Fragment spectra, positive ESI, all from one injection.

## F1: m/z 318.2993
57.069 140
69.070 92 C5H9+
71.087 152
98.096 72 C6H12N+
119.050 99
133.867 113
139.035 58
168.144 91
182.909 20
218.881 152
245.224 37
256.262 999 C16H34NO+
282.851 128
284.846 84
291.193 72
300.849 37
318.300 756 C18H40NO3+ precursor
Annotation: Ion formula probably C18H40NO3+. tR 2.4 min.

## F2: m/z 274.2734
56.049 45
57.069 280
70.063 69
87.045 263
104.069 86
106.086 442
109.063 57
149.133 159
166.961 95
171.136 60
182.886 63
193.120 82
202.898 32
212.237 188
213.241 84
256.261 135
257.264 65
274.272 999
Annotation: Low-mass fragments fit 106.086 C4H12NO2+, 57.069 C4H9+, 56.049 C3H6N+. tR 2.4 min.

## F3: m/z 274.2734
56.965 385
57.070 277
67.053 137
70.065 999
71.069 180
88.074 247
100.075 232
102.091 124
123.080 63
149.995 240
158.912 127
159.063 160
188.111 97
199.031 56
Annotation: Ion C16H36NO2+, likely [M+H]+ of C16H35NO2; structure open. tR 2.4 min.

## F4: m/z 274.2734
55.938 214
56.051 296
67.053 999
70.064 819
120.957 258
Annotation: Ion formula probably C16H36NO2+. tR 2.4 min.

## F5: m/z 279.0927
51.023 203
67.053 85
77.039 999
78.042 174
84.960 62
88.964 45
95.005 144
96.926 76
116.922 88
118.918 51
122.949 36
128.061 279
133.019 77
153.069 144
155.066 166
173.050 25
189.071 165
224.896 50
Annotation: The ion is C18H16OP+. tR 2.4 min.

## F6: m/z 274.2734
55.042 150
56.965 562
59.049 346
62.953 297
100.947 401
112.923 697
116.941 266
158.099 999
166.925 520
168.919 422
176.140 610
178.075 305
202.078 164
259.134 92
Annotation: The ion is C16H36NO2+. A better scan would help confirm this. Some main peaks are unassigned, so the spectrum may be mixed. tR 2.4 min.

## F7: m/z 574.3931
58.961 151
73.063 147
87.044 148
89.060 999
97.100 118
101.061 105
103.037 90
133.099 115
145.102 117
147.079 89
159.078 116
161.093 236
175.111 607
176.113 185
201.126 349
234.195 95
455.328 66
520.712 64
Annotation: Low-mass fragments fit 145.102 C11H13+, 97.100 C7H13+, 89.060 C4H9O2+, 87.044 C4H7O2+. tR 2.4 min.

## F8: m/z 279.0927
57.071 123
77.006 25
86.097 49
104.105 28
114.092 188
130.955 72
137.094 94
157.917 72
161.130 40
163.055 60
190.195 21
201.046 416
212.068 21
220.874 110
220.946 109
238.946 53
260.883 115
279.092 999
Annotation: Mass differences fit C6H6 to 201.046. Low-mass fragments fit 163.055 C13H7+, 86.097 C5H12N+. tR 2.4 min.

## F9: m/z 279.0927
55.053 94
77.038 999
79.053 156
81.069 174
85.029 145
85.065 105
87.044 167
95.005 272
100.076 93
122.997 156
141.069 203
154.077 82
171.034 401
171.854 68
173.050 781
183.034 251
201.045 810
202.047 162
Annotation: The ion is C18H16OP+. A better scan would help confirm this. tR 2.4 min.

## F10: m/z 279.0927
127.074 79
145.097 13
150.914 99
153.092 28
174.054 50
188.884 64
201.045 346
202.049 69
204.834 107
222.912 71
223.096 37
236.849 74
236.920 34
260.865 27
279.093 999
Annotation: Ion formula probably C18H16OP+. tR 2.4 min.

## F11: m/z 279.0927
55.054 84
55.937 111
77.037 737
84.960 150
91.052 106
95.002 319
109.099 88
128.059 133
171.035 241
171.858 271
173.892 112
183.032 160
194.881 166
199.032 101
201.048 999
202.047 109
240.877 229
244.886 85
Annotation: Tentatively Triphenylphosphine oxide, O=P(c1ccccc1)(c1ccccc1)c1ccccc1 (C18H15OP, [M+H]+). tR 2.4 min.

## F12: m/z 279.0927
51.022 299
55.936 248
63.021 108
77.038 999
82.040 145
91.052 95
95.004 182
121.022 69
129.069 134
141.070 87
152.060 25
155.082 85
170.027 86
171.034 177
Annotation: The ion is C18H16OP+. tR 2.4 min.

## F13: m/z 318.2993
57.070 755 C4H9+
67.053 116
70.065 648 C4H8N+
88.076 999 C4H10NO+
95.085 163 C7H11+
102.090 80 C5H12NO+
104.056 274
109.054 131
159.116 138
161.095 178
170.859 69
172.858 196
188.862 89
200.872 116
214.159 255
236.877 109
Annotation: Ion C18H40NO3+, likely [M+H]+ of C18H39NO3; structure open. tR 2.4 min.

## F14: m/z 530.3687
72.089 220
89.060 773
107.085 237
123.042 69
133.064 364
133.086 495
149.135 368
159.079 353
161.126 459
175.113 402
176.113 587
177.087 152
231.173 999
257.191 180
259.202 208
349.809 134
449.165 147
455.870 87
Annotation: Low-mass fragments fit 133.086 C6H13O3+, 107.085 C8H11+, 89.060 C4H9O2+. tR 2.4 min.

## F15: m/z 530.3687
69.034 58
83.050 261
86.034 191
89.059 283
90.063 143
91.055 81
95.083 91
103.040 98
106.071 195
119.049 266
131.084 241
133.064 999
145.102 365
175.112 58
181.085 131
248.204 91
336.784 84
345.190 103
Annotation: Low-mass fragments fit 145.102 C11H13+, 89.059 C4H9O2+, 83.050 C5H7O+, 69.034 C4H5O+. tR 2.4 min.

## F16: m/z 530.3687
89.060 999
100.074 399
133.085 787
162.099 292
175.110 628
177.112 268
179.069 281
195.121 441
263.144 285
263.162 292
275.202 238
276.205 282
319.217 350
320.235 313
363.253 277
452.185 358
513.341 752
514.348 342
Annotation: Mass differences fit NH3 to 513.341. Low-mass fragments fit 89.060 C4H9O2+. tR 2.4 min.

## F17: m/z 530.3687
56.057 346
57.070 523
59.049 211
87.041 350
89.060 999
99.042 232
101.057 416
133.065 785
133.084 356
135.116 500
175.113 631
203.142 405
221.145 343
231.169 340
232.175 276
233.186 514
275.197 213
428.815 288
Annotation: Low-mass fragments fit 89.060 C4H9O2+, 59.049 C3H7O+, 57.070 C4H9+. tR 2.4 min.

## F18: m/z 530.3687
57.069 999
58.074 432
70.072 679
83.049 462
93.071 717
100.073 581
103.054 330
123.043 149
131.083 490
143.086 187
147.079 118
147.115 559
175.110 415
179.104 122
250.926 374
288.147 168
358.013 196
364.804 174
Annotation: Low-mass fragments fit 143.086 C11H11+, 103.054 C8H7+, 93.071 C7H9+, 57.069 C4H9+. tR 2.4 min.

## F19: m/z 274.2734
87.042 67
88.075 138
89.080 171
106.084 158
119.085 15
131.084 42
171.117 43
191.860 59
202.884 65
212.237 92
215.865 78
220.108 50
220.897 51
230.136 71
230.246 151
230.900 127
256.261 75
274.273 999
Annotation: Ion formula probably C16H36NO2+. tR 2.4 min.

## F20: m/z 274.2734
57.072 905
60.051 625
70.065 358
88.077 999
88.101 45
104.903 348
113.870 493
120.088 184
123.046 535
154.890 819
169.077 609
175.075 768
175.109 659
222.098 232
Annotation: Ion formula probably C16H36NO2+. Some main peaks are unassigned, so the spectrum may be mixed. tR 2.4 min.

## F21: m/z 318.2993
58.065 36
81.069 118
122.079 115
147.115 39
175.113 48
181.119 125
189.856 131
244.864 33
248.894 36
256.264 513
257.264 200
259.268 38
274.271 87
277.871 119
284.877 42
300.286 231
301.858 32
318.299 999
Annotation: Ion formula probably C18H40NO3+. tR 2.4 min.

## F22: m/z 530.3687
55.055 233 C4H7+
57.069 164 C4H9+
85.101 326 C6H13+
89.060 999
90.066 480
101.064 107
103.038 300
105.068 212
111.080 232 C7H11O+
115.074 227
133.064 495 C9H9O+
133.084 181
148.084 232
175.111 852 C12H15O+
321.078 183
363.247 216
399.784 106
469.150 161
Annotation: Ion formula probably C28H52NO8+. tR 2.5 min.

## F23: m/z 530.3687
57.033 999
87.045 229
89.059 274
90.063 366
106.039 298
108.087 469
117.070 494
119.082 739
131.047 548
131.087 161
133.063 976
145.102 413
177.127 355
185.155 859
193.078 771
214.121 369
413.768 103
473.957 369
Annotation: Low-mass fragments fit 145.102 C11H13+, 117.070 C9H9+, 106.039 C5H4N3+, 89.059 C4H9O2+, 57.033 C3H5O+. tR 2.5 min.

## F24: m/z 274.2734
57.069 51 C4H9+
58.073 28
85.101 107 C6H13+
88.075 222 C4H10NO+
95.084 19
103.095 77
105.071 38
106.086 142 C4H12NO2+
125.060 151
128.872 35
200.895 60
202.893 58
203.175 46
212.236 501 C14H30N+
216.908 106
256.890 87
258.262 59
274.274 999 C16H36NO2+ precursor
Annotation: The ion is C16H36NO2+. tR 2.5 min.
Chance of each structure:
Palmitic acid, CCCCCCCCCCCCCCCC(=O)O as [M+NH4]+: 0.30
Lauryldiethanolamine, CCCCCCCCCCCCN(CCO)CCO as [M+H]+: 0.11
Methyl pentadecanoate, CCCCCCCCCCCCCCC(=O)OC as [M+NH4]+: 0.05
other: 0.54

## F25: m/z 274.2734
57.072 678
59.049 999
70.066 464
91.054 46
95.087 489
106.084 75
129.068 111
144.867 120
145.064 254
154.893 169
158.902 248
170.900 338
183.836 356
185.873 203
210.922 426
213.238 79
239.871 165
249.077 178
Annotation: Ion formula probably C16H36NO2+. Some main peaks are unassigned, so the spectrum may be mixed. tR 2.5 min.

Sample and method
MS platform: 6545 Q-TOF LC/MS
Study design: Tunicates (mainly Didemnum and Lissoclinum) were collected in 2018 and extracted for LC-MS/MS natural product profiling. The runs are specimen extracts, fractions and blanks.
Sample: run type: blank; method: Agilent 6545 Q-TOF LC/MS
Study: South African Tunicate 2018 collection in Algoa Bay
